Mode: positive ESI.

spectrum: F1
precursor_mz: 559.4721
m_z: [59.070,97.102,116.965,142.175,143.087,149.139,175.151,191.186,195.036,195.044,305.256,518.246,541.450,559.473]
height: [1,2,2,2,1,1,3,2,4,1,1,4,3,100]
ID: Ion formula C36H63O4+; adduct and structure open. This ion alone may not settle the call. It comes off at 4.2 min.

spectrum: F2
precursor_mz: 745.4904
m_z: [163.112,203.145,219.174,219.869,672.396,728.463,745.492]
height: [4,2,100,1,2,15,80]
label: ["C11H15O+",null,"C15H23O+",null,null,"C44H62N3O6+ (NH3 lost)","precursor"]
ID: [M+NH4]+ of C44H61N3O6; best candidate, uncertain: CC(C)(C)c1cc(Cn2c(=O)n(Cc3cc(C(C)(C)C)c(O)c(C(C)(C)C)c3)c(=O)n(Cc3cc(C(C)(C)C)c(O)c(C(C)(C)C)c3)c2=O)ccc1O. Estimated probability 0.67. It comes off at 4.2 min.
Candidates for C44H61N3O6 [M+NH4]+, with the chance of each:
0.67 CC(C)(C)c1cc(Cn2c(=O)n(Cc3cc(C(C)(C)C)c(O)c(C(C)(C)C)c3)c(=O)n(Cc3cc(C(C)(C)C)c(O)c(C(C)(C)C)c3)c2=O)ccc1O
0.33 something else

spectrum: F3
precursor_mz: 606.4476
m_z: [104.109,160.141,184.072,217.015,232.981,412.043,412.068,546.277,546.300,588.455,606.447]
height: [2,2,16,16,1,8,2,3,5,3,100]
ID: Tentative composition C32H65NO7P+. It comes off at 4.3 min.

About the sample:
Source given for the study: Homo sapiens/Rattus norvegicus
Method: QTOF positive mode
Project: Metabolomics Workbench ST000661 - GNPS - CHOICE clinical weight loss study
